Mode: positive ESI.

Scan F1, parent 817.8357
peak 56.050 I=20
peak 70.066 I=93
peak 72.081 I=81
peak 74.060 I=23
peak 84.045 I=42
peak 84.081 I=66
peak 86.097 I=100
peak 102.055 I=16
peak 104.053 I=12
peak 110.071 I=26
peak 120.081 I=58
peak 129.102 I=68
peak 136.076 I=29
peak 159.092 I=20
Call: By mass alone: 159.092 C10H11N2+, 136.076 C8H10NO+, 129.102 C6H13N2O+, 120.081 C8H10N+, 110.071 C5H8N3+, 102.055 C4H8NO2+, 86.097 C5H12N+, 84.081 C5H10N+, 84.045 C4H6NO+, 74.060 C3H8NO+, 72.081 C4H10N+, 70.066 C4H8N+, 56.050 C3H6N+. No formula scored well. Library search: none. tR 3.9 min.

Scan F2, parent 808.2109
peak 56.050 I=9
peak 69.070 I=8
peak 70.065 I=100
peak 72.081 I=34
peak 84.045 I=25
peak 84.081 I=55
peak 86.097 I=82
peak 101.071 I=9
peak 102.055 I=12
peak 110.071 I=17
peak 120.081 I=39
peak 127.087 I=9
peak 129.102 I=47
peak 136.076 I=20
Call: By mass alone: 129.102 C6H13N2O+, 127.087 C6H11N2O+, 120.081 C8H10N+, 110.071 C5H8N3+, 102.055 C4H8NO2+, 101.071 C4H9N2O+, 86.097 C5H12N+, 84.081 C5H10N+, 84.045 C4H6NO+, 72.081 C4H10N+, 70.065 C4H8N+, 69.070 C5H9+, 56.050 C3H6N+. No formula scored well. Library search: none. tR 3.9 min.

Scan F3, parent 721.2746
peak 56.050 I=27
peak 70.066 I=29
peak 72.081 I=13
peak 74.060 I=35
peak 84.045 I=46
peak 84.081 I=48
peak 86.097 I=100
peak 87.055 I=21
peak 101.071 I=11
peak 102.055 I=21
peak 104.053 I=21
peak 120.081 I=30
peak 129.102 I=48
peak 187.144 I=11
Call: By mass alone: 129.102 C6H13N2O+, 120.081 C8H10N+, 102.055 C4H8NO2+, 101.071 C4H9N2O+, 87.055 C3H7N2O+, 86.097 C5H12N+, 84.081 C5H10N+, 84.045 C4H6NO+, 74.060 C3H8NO+, 72.081 C4H10N+, 70.066 C4H8N+, 56.050 C3H6N+. No formula scored well. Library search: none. tR 4.0 min.

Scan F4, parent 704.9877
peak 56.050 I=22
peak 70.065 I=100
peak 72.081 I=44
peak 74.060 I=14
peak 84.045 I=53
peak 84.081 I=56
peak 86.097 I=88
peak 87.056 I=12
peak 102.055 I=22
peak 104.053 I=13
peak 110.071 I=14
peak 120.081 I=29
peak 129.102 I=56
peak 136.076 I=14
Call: By mass alone: 136.076 C8H10NO+, 120.081 C8H10N+, 110.071 C5H8N3+, 102.055 C4H8NO2+, 87.056 C3H7N2O+, 86.097 C5H12N+, 84.081 C5H10N+, 84.045 C4H6NO+, 74.060 C3H8NO+, 72.081 C4H10N+, 70.065 C4H8N+, 56.050 C3H6N+. No formula scored well. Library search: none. tR 4.0 min.

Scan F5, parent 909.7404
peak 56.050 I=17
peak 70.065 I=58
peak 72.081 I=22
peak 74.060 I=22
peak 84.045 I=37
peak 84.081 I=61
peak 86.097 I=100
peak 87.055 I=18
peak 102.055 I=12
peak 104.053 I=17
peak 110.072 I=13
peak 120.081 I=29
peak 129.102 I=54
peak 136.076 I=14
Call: By mass alone: 136.076 C8H10NO+, 129.102 C6H13N2O+, 120.081 C8H10N+, 102.055 C4H8NO2+, 87.055 C3H7N2O+, 86.097 C5H12N+, 84.081 C5H10N+, 84.045 C4H6NO+, 74.060 C3H8NO+, 72.081 C4H10N+, 70.065 C4H8N+, 56.050 C3H6N+. No formula scored well. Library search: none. tR 4.0 min.

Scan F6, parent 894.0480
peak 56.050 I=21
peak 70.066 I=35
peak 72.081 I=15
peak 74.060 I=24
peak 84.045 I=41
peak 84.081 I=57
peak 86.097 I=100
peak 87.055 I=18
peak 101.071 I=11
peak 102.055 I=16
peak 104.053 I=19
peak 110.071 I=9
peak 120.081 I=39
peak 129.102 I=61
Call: By mass alone: 129.102 C6H13N2O+, 120.081 C8H10N+, 110.071 C5H8N3+, 102.055 C4H8NO2+, 101.071 C4H9N2O+, 87.055 C3H7N2O+, 86.097 C5H12N+, 84.081 C5H10N+, 84.045 C4H6NO+, 74.060 C3H8NO+, 72.081 C4H10N+, 70.066 C4H8N+, 56.050 C3H6N+. No formula scored well. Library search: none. tR 4.0 min.

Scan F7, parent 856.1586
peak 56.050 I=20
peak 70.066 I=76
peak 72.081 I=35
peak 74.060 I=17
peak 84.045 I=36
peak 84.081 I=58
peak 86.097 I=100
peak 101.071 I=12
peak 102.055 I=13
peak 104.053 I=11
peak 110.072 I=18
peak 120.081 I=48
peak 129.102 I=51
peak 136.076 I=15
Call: By mass alone: 136.076 C8H10NO+, 129.102 C6H13N2O+, 120.081 C8H10N+, 110.072 C5H8N3+, 102.055 C4H8NO2+, 101.071 C4H9N2O+, 86.097 C5H12N+, 84.081 C5H10N+, 84.045 C4H6NO+, 74.060 C3H8NO+, 72.081 C4H10N+, 70.066 C4H8N+, 56.050 C3H6N+. No formula scored well. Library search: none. tR 4.0 min.

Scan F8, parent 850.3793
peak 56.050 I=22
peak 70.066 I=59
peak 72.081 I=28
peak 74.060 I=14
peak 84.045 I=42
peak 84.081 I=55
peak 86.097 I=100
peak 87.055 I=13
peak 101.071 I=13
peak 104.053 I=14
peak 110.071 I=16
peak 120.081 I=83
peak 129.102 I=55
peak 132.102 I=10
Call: By mass alone: 132.102 C6H14NO2+, 129.102 C6H13N2O+, 120.081 C8H10N+, 110.071 C5H8N3+, 101.071 C4H9N2O+, 87.055 C3H7N2O+, 86.097 C5H12N+, 84.081 C5H10N+, 84.045 C4H6NO+, 74.060 C3H8NO+, 72.081 C4H10N+, 70.066 C4H8N+, 56.050 C3H6N+. No formula scored well. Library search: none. tR 4.1 min.

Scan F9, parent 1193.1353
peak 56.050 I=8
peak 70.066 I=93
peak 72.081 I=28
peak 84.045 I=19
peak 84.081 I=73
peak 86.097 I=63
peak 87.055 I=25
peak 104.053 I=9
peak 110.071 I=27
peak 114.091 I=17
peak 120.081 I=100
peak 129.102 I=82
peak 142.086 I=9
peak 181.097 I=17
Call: By mass alone: 142.086 C7H12NO2+, 129.102 C6H13N2O+, 120.081 C8H10N+, 114.091 C6H12NO+, 110.071 C5H8N3+, 87.055 C3H7N2O+, 86.097 C5H12N+, 84.081 C5H10N+, 84.045 C4H6NO+, 72.081 C4H10N+, 70.066 C4H8N+, 56.050 C3H6N+. No formula scored well. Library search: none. tR 4.1 min.

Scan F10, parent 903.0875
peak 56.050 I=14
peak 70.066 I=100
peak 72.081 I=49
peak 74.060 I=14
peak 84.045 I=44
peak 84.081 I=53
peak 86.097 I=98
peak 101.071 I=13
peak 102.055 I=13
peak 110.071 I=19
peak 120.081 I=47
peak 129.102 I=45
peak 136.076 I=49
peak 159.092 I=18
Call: By mass alone: 159.092 C10H11N2+, 136.076 C8H10NO+, 129.102 C6H13N2O+, 120.081 C8H10N+, 110.071 C5H8N3+, 102.055 C4H8NO2+, 101.071 C4H9N2O+, 86.097 C5H12N+, 84.081 C5H10N+, 84.045 C4H6NO+, 74.060 C3H8NO+, 72.081 C4H10N+, 70.066 C4H8N+, 56.050 C3H6N+. No formula scored well. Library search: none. tR 4.1 min.

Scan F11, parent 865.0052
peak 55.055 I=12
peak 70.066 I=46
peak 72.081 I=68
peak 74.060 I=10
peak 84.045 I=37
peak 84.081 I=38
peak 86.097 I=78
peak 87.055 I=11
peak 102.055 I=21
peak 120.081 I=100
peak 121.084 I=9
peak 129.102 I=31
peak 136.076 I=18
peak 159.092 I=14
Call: By mass alone: 159.092 C10H11N2+, 136.076 C8H10NO+, 129.102 C6H13N2O+, 120.081 C8H10N+, 102.055 C4H8NO2+, 87.055 C3H7N2O+, 86.097 C5H12N+, 84.081 C5H10N+, 84.045 C4H6NO+, 74.060 C3H8NO+, 72.081 C4H10N+, 70.066 C4H8N+, 55.055 C4H7+. No formula scored well. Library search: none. tR 4.1 min.

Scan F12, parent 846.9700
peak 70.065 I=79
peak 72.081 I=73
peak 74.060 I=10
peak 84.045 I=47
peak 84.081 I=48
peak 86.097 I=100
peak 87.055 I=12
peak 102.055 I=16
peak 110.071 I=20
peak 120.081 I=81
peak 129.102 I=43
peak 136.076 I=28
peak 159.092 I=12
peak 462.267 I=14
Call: By mass alone: 159.092 C10H11N2+, 120.081 C8H10N+, 110.071 C5H8N3+, 102.055 C4H8NO2+, 87.055 C3H7N2O+, 86.097 C5H12N+, 84.081 C5H10N+, 84.045 C4H6NO+, 74.060 C3H8NO+, 72.081 C4H10N+, 70.065 C4H8N+. No formula scored well. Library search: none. tR 4.2 min.

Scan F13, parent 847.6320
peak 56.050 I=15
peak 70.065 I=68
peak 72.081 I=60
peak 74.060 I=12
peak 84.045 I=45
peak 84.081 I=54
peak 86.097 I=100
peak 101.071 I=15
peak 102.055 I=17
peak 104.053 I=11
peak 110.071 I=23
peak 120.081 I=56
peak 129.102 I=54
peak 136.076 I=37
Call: By mass alone: 136.076 C8H10NO+, 120.081 C8H10N+, 110.071 C5H8N3+, 102.055 C4H8NO2+, 101.071 C4H9N2O+, 86.097 C5H12N+, 84.081 C5H10N+, 84.045 C4H6NO+, 74.060 C3H8NO+, 72.081 C4H10N+, 70.065 C4H8N+, 56.050 C3H6N+. No formula scored well. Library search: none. tR 4.3 min.

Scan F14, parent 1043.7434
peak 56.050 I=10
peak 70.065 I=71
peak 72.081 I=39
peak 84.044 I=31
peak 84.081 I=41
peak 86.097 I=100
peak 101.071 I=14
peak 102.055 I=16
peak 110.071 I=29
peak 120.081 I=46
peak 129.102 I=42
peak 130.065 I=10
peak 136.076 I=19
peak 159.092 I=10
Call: By mass alone: 159.092 C10H11N2+, 136.076 C8H10NO+, 130.065 C9H8N+, 129.102 C6H13N2O+, 120.081 C8H10N+, 110.071 C5H8N3+, 102.055 C4H8NO2+, 101.071 C4H9N2O+, 86.097 C5H12N+, 84.081 C5H10N+, 84.044 C4H6NO+, 72.081 C4H10N+, 70.065 C4H8N+, 56.050 C3H6N+. No formula scored well. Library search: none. tR 4.4 min.

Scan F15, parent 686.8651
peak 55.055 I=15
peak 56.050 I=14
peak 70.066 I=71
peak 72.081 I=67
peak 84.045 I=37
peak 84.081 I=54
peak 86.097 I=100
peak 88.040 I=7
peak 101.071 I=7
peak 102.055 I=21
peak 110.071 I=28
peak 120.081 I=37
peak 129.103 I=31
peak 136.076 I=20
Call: By mass alone: 136.076 C8H10NO+, 129.103 C6H13N2O+, 120.081 C8H10N+, 110.071 C5H8N3+, 102.055 C4H8NO2+, 101.071 C4H9N2O+, 88.040 C3H6NO2+, 86.097 C5H12N+, 84.081 C5H10N+, 84.045 C4H6NO+, 72.081 C4H10N+, 70.066 C4H8N+, 56.050 C3H6N+, 55.055 C4H7+. No formula scored well. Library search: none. tR 4.4 min.

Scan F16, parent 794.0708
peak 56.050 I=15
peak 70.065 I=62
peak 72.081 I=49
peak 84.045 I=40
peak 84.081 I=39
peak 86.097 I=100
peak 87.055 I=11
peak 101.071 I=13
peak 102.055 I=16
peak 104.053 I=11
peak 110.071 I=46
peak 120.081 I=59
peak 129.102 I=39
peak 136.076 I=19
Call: By mass alone: 136.076 C8H10NO+, 129.102 C6H13N2O+, 120.081 C8H10N+, 110.071 C5H8N3+, 102.055 C4H8NO2+, 101.071 C4H9N2O+, 87.055 C3H7N2O+, 86.097 C5H12N+, 84.081 C5H10N+, 84.045 C4H6NO+, 72.081 C4H10N+, 70.065 C4H8N+, 56.050 C3H6N+. No formula scored well. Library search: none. tR 4.4 min.

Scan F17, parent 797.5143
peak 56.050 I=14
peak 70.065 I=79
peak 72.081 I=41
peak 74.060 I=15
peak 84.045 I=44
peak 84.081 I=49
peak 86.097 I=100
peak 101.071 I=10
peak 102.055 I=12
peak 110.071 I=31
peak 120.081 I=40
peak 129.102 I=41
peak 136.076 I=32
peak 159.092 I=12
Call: By mass alone: 159.092 C10H11N2+, 136.076 C8H10NO+, 129.102 C6H13N2O+, 120.081 C8H10N+, 110.071 C5H8N3+, 102.055 C4H8NO2+, 101.071 C4H9N2O+, 86.097 C5H12N+, 84.081 C5H10N+, 84.045 C4H6NO+, 74.060 C3H8NO+, 72.081 C4H10N+, 70.065 C4H8N+, 56.050 C3H6N+. No formula scored well. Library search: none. tR 4.4 min.

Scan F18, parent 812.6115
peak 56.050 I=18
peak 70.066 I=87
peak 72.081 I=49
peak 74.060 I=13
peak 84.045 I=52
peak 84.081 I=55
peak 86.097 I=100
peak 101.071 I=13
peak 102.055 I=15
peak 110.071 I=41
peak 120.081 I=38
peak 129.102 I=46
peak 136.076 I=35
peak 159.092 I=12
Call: By mass alone: 159.092 C10H11N2+, 136.076 C8H10NO+, 129.102 C6H13N2O+, 120.081 C8H10N+, 110.071 C5H8N3+, 102.055 C4H8NO2+, 101.071 C4H9N2O+, 86.097 C5H12N+, 84.081 C5H10N+, 84.045 C4H6NO+, 74.060 C3H8NO+, 72.081 C4H10N+, 70.066 C4H8N+, 56.050 C3H6N+. No formula scored well. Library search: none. tR 4.4 min.

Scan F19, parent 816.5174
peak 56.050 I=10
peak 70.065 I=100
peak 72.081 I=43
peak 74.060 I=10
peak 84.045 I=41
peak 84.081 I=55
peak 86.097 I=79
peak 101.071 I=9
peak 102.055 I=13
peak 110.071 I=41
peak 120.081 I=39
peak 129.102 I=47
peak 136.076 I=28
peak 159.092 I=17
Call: By mass alone: 159.092 C10H11N2+, 136.076 C8H10NO+, 129.102 C6H13N2O+, 120.081 C8H10N+, 110.071 C5H8N3+, 102.055 C4H8NO2+, 101.071 C4H9N2O+, 86.097 C5H12N+, 84.081 C5H10N+, 84.045 C4H6NO+, 74.060 C3H8NO+, 72.081 C4H10N+, 70.065 C4H8N+, 56.050 C3H6N+. No formula scored well. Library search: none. tR 4.4 min.

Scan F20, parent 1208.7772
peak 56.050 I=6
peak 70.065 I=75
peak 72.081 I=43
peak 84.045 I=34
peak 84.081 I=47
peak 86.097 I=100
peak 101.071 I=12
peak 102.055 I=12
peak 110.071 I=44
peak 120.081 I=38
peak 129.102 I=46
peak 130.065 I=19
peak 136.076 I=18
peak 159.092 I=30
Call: By mass alone: 159.092 C10H11N2+, 136.076 C8H10NO+, 130.065 C9H8N+, 129.102 C6H13N2O+, 120.081 C8H10N+, 110.071 C5H8N3+, 102.055 C4H8NO2+, 101.071 C4H9N2O+, 86.097 C5H12N+, 84.081 C5H10N+, 84.045 C4H6NO+, 72.081 C4H10N+, 70.065 C4H8N+, 56.050 C3H6N+. No formula scored well. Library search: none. tR 4.4 min.

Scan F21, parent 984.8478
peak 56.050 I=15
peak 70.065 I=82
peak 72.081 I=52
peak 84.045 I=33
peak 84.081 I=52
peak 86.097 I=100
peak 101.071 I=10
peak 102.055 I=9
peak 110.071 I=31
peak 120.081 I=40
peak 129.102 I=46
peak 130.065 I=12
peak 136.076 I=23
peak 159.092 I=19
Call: By mass alone: 159.092 C10H11N2+, 136.076 C8H10NO+, 130.065 C9H8N+, 129.102 C6H13N2O+, 120.081 C8H10N+, 110.071 C5H8N3+, 102.055 C4H8NO2+, 101.071 C4H9N2O+, 86.097 C5H12N+, 84.081 C5H10N+, 84.045 C4H6NO+, 72.081 C4H10N+, 70.065 C4H8N+, 56.050 C3H6N+. No formula scored well. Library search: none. tR 4.4 min.

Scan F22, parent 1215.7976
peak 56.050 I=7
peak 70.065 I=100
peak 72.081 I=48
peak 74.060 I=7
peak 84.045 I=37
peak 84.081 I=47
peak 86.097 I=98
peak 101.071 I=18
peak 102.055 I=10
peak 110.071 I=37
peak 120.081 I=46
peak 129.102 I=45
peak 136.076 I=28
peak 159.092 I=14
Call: By mass alone: 159.092 C10H11N2+, 136.076 C8H10NO+, 129.102 C6H13N2O+, 120.081 C8H10N+, 110.071 C5H8N3+, 102.055 C4H8NO2+, 101.071 C4H9N2O+, 86.097 C5H12N+, 84.081 C5H10N+, 84.045 C4H6NO+, 74.060 C3H8NO+, 72.081 C4H10N+, 70.065 C4H8N+, 56.050 C3H6N+. No formula scored well. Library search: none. tR 4.5 min.

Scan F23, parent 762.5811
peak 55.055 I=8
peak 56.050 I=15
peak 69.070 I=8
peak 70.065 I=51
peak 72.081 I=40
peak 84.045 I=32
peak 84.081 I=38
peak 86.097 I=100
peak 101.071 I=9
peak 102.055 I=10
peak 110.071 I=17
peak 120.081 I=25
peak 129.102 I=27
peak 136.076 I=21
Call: By mass alone: 136.076 C8H10NO+, 129.102 C6H13N2O+, 120.081 C8H10N+, 110.071 C5H8N3+, 102.055 C4H8NO2+, 101.071 C4H9N2O+, 86.097 C5H12N+, 84.081 C5H10N+, 84.045 C4H6NO+, 72.081 C4H10N+, 70.065 C4H8N+, 69.070 C5H9+, 56.050 C3H6N+, 55.055 C4H7+. No formula scored well. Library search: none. tR 4.5 min.

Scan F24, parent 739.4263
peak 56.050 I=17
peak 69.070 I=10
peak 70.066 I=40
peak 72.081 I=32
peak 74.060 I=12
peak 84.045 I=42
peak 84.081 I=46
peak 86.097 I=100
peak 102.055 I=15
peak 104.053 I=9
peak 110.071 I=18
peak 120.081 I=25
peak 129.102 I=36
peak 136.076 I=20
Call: By mass alone: 136.076 C8H10NO+, 129.102 C6H13N2O+, 120.081 C8H10N+, 110.071 C5H8N3+, 102.055 C4H8NO2+, 86.097 C5H12N+, 84.081 C5H10N+, 84.045 C4H6NO+, 74.060 C3H8NO+, 72.081 C4H10N+, 70.066 C4H8N+, 69.070 C5H9+, 56.050 C3H6N+. No formula scored well. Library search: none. tR 4.6 min.

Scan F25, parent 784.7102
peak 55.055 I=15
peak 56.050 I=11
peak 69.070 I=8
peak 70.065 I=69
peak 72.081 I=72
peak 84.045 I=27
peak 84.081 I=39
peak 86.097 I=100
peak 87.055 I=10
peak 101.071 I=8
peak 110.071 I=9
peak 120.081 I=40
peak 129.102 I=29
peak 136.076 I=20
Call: By mass alone: 136.076 C8H10NO+, 129.102 C6H13N2O+, 120.081 C8H10N+, 110.071 C5H8N3+, 101.071 C4H9N2O+, 87.055 C3H7N2O+, 86.097 C5H12N+, 84.081 C5H10N+, 84.045 C4H6NO+, 72.081 C4H10N+, 70.065 C4H8N+, 69.070 C5H9+, 56.050 C3H6N+, 55.055 C4H7+. No formula scored well. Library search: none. tR 4.6 min.

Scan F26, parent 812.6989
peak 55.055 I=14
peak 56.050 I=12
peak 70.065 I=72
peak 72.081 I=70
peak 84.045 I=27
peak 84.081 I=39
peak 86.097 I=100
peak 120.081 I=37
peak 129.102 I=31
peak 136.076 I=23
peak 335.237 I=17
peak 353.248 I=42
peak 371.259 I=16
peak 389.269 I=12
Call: By mass alone: 136.076 C8H10NO+, 129.102 C6H13N2O+, 120.081 C8H10N+, 86.097 C5H12N+, 84.081 C5H10N+, 84.045 C4H6NO+, 72.081 C4H10N+, 70.065 C4H8N+, 56.050 C3H6N+, 55.055 C4H7+. No formula scored well. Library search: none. tR 4.6 min.

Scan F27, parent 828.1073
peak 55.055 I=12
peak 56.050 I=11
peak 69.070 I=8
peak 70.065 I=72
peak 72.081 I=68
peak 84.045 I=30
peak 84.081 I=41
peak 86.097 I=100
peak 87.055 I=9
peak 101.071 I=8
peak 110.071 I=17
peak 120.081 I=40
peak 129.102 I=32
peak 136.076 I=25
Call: By mass alone: 136.076 C8H10NO+, 129.102 C6H13N2O+, 120.081 C8H10N+, 110.071 C5H8N3+, 101.071 C4H9N2O+, 87.055 C3H7N2O+, 86.097 C5H12N+, 84.081 C5H10N+, 84.045 C4H6NO+, 72.081 C4H10N+, 70.065 C4H8N+, 69.070 C5H9+, 56.050 C3H6N+, 55.055 C4H7+. No formula scored well. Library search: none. tR 4.6 min.

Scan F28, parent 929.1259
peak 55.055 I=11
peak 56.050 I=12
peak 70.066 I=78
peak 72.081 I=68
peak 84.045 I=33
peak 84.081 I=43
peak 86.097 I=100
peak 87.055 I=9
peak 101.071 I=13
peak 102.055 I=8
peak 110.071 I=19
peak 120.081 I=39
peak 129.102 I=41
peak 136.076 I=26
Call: By mass alone: 136.076 C8H10NO+, 129.102 C6H13N2O+, 120.081 C8H10N+, 110.071 C5H8N3+, 102.055 C4H8NO2+, 101.071 C4H9N2O+, 87.055 C3H7N2O+, 86.097 C5H12N+, 84.081 C5H10N+, 84.045 C4H6NO+, 72.081 C4H10N+, 70.066 C4H8N+, 56.050 C3H6N+, 55.055 C4H7+. No formula scored well. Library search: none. tR 4.6 min.

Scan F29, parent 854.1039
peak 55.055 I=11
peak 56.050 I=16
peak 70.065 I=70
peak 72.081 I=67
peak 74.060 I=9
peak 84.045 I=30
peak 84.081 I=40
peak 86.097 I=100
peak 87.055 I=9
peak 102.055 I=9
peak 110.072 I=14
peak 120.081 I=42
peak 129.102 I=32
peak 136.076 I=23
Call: By mass alone: 136.076 C8H10NO+, 129.102 C6H13N2O+, 120.081 C8H10N+, 110.072 C5H8N3+, 102.055 C4H8NO2+, 87.055 C3H7N2O+, 86.097 C5H12N+, 84.081 C5H10N+, 84.045 C4H6NO+, 74.060 C3H8NO+, 72.081 C4H10N+, 70.065 C4H8N+, 56.050 C3H6N+, 55.055 C4H7+. No formula scored well. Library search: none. tR 4.7 min.
